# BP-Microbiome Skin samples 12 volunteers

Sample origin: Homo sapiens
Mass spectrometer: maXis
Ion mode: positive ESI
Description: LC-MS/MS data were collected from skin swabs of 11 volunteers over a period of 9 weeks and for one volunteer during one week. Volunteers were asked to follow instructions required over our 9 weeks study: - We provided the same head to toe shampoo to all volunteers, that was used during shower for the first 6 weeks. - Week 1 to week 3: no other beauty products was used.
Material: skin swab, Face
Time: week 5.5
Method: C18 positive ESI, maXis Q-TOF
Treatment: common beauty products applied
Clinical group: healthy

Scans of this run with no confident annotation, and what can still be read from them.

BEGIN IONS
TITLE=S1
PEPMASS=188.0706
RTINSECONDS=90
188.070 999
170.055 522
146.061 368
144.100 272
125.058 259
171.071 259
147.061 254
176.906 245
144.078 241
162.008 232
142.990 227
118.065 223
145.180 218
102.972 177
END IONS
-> Composition C11H10NO2+; not identified further. Some main peaks are unassigned, so the spectrum may be mixed.

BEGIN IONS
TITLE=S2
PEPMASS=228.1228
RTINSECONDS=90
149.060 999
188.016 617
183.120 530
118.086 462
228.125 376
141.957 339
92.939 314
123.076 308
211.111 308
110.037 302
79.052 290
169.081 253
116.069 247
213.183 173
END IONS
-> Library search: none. No confident formula. By mass alone: 118.086 C5H12NO2+, 116.069 C5H10NO2+.

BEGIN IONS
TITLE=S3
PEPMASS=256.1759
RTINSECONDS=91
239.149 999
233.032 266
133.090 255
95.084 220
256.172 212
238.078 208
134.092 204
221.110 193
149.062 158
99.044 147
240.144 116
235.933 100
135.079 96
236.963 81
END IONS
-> [M+NH4]+ of C10H22O6, probably pentaethylene glycol, OCCOCCOCCOCCOCCO. This scan alone may not settle the call. (p = 0.82).
Ranked candidates for C10H22O6 [M+NH4]+: pentaethylene glycol, OCCOCCOCCOCCOCCO 82%; not listed 18%
Peak formulas, by exact mass: m/z 95.084 C7H11+; m/z 99.044 C5H7O2+; m/z 135.079 C9H11O+; m/z 239.149 C10H23O6+ (NH3 lost); m/z 240.144 C9H22NO6+ (CH4 lost); m/z 256.172 precursor

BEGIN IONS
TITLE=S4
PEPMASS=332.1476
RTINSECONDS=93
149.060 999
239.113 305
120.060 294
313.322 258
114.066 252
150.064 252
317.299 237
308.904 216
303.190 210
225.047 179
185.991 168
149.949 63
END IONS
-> Best ion formula, uncertain: C18H22NO5+. This scan alone may not settle the call.

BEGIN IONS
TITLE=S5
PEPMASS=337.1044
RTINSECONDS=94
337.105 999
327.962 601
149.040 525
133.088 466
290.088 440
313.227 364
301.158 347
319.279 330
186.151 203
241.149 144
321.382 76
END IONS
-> Best ion formula, uncertain: C18H18NaO5+. Another ion of the same compound would help confirm this. Some main peaks are unassigned, so the spectrum may be mixed.

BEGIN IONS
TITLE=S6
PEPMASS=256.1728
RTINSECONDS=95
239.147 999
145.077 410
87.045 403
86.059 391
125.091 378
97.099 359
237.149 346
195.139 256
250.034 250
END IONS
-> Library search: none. No confident formula. Losses from the precursor: NH3 to 239.147. By mass alone: 86.059 C4H8NO+.

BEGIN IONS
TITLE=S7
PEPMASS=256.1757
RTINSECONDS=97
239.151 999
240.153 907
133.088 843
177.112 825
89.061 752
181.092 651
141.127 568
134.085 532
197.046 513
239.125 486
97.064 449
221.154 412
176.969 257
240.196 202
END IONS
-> Composition C10H26NO6+; not identified further. This scan alone may not settle the call.

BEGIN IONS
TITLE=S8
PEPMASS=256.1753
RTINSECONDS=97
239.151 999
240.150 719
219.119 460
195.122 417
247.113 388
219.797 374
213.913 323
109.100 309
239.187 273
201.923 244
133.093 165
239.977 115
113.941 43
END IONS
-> Composition C10H26NO6+; not identified further. This scan alone may not settle the call. Some main peaks are unassigned, so the spectrum may be mixed.

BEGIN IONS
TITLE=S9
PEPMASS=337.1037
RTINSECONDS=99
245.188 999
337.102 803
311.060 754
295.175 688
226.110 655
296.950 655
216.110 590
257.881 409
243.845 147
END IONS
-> Best ion formula, uncertain: C18H18NaO5+. Another ion of the same compound would help confirm this.

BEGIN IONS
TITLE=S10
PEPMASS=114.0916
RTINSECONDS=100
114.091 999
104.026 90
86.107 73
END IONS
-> Best ion formula, uncertain: C6H12NO+. This scan alone may not settle the call.

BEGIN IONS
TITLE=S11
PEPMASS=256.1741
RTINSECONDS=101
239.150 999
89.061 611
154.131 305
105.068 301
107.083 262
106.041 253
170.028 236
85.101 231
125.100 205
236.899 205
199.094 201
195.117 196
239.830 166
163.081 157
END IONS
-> Composition C10H26NO6+; not identified further. This scan alone may not settle the call.

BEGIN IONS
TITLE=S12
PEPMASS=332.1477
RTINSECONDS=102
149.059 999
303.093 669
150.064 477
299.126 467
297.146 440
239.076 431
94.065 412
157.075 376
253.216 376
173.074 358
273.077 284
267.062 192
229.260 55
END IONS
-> Composition C18H22NO5+; not identified further. This scan alone may not settle the call.

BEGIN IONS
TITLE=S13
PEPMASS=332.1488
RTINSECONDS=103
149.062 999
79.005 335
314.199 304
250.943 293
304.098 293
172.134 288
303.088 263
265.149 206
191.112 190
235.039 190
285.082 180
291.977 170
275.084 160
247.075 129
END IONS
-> Composition C18H22NO5+; not identified further. This scan alone may not settle the call. Some main peaks are unassigned, so the spectrum may be mixed.

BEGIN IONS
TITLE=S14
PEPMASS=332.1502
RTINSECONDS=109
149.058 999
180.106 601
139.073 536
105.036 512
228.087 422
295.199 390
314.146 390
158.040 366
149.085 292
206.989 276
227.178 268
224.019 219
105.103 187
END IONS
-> Composition C18H22NO5+; not identified further. This scan alone may not settle the call. Some main peaks are unassigned, so the spectrum may be mixed.

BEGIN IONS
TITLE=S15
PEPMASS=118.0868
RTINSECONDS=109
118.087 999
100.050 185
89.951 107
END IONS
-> Composition C5H12NO2+; not identified further. This scan alone may not settle the call.

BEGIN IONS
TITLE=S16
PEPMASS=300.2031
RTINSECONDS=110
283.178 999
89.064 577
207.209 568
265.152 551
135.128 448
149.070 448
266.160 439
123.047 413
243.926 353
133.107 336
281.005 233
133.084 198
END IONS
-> Composition C12H30NO7+; not identified further. This scan alone may not settle the call.

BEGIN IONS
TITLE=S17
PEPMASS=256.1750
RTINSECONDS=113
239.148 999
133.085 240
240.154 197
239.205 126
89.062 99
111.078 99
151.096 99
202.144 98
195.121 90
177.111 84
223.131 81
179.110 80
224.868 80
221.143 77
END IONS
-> [M+NH4]+ of C10H22O6, probably pentaethylene glycol, OCCOCCOCCOCCOCCO. This scan alone may not settle the call. (p = 0.82).
Ranked candidates for C10H22O6 [M+NH4]+: pentaethylene glycol, OCCOCCOCCOCCOCCO 82%; not listed 18%
Peak formulas, by exact mass: m/z 133.085 C6H13O3+ (piece *CCOCCOCCO); m/z 151.096 C6H15O4+ (piece *OCCOCCOCCO); m/z 177.111 C8H17O4+ (piece *CCOCCOCCOCCO); m/z 195.121 C8H19O5+ (piece *OCCOCCOCCOCCO); m/z 202.144 C10H20NO3+ (3 H2O lost); m/z 239.148 C10H23O6+ (NH3 lost)

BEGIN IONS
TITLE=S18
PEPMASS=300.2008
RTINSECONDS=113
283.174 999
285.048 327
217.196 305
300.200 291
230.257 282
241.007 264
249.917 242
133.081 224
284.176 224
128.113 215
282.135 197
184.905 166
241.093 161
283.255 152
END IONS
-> Composition C12H30NO7+; not identified further. This scan alone may not settle the call. Some main peaks are unassigned, so the spectrum may be mixed.

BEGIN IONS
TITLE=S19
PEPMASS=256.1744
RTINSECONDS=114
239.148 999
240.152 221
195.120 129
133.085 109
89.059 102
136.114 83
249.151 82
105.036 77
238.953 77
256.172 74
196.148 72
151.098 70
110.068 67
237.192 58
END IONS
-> [M+NH4]+ of C10H22O6, probably pentaethylene glycol, OCCOCCOCCOCCOCCO. This scan alone may not settle the call. (p = 0.82).
Ranked candidates for C10H22O6 [M+NH4]+: pentaethylene glycol, OCCOCCOCCOCCOCCO 82%; not listed 18%
Peak formulas, by exact mass: m/z 89.059 C4H9O2+ (piece *CCOCCO); m/z 133.085 C6H13O3+ (piece *CCOCCOCCO); m/z 239.148 C10H23O6+ (NH3 lost); m/z 256.172 precursor

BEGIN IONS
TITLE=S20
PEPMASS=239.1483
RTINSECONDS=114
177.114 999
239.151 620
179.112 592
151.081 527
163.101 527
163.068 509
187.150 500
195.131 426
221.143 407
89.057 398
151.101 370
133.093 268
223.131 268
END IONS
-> Composition C10H23O6+; not identified further. This scan alone may not settle the call. Some main peaks are unassigned, so the spectrum may be mixed.

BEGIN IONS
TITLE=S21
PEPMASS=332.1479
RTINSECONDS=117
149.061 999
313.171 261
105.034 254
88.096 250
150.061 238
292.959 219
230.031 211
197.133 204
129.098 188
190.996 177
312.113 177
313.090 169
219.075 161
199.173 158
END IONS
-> Best ion formula, uncertain: C18H22NO5+. This scan alone may not settle the call.

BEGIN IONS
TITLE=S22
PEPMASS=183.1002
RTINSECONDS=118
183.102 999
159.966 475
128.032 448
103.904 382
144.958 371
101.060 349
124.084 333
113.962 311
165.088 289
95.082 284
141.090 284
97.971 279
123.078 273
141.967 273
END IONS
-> Composition C10H15O3+; not identified further. This scan alone may not settle the call. Some main peaks are unassigned, so the spectrum may be mixed.

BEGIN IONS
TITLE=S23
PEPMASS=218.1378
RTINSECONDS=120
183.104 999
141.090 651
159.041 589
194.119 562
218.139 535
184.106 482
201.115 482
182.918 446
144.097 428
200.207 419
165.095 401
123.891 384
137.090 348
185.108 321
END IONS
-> Composition C10H20NO4+; not identified further. This scan alone may not settle the call. Some main peaks are unassigned, so the spectrum may be mixed.

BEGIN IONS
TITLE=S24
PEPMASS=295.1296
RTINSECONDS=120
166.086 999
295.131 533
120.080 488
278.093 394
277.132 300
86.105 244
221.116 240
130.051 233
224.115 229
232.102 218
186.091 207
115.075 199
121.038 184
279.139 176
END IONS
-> Tentatively Glutamylphenylalanine, NC(CCC(=O)NC(Cc1ccccc1)C(=O)O)C(=O)O (C14H18N2O5, [M+H]+). Likely class: Carboxylic acids and derivatives. (p = 0.62).
Ranked candidates for C14H18N2O5 [M+H]+: Glutamylphenylalanine, NC(CCC(=O)NC(Cc1ccccc1)C(=O)O)C(=O)O 62%; not listed 38%
Peak formulas, by exact mass: m/z 115.075 C6H11O2+; m/z 120.080 C8H10N+; m/z 130.051 C5H8NO3+; m/z 166.086 C9H12NO2+; m/z 186.091 C12H12NO+; m/z 221.116 C13H17O3+ (CH2N2O2 lost); m/z 295.131 precursor

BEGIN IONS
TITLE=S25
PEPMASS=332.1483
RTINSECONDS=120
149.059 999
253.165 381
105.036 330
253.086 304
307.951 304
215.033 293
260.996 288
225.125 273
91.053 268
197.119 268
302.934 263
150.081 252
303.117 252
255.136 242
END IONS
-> Best ion formula, uncertain: C18H22NO5+. This scan alone may not settle the call. Some main peaks are unassigned, so the spectrum may be mixed.

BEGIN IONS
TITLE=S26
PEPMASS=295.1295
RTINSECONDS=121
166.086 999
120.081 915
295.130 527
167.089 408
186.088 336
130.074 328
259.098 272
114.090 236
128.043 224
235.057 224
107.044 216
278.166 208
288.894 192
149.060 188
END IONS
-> Tentatively Glutamylphenylalanine, NC(CCC(=O)NC(Cc1ccccc1)C(=O)O)C(=O)O (C14H18N2O5, [M+H]+). Likely class: Carboxylic acids and derivatives. (p = 0.62).
Ranked candidates for C14H18N2O5 [M+H]+: Glutamylphenylalanine, NC(CCC(=O)NC(Cc1ccccc1)C(=O)O)C(=O)O 62%; not listed 38%
Peak formulas, by exact mass: m/z 107.044 C2H7N2O3+; m/z 120.081 C8H10N+; m/z 149.060 C9H9O2+; m/z 166.086 C9H12NO2+; m/z 295.130 precursor

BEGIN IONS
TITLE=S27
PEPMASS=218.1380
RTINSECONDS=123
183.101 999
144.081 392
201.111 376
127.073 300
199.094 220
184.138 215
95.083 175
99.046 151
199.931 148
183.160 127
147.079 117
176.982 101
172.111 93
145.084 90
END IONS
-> Best ion formula, uncertain: C10H20NO4+.

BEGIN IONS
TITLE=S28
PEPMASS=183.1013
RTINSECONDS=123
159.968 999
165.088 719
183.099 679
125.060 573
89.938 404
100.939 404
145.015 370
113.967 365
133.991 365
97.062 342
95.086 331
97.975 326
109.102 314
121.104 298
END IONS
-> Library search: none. No confident formula. By mass alone: 109.102 C8H13+, 95.086 C7H11+.

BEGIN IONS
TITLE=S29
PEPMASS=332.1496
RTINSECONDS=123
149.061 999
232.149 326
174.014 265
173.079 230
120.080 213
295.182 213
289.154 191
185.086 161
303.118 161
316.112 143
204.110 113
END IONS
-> Best ion formula, uncertain: C18H22NO5+.
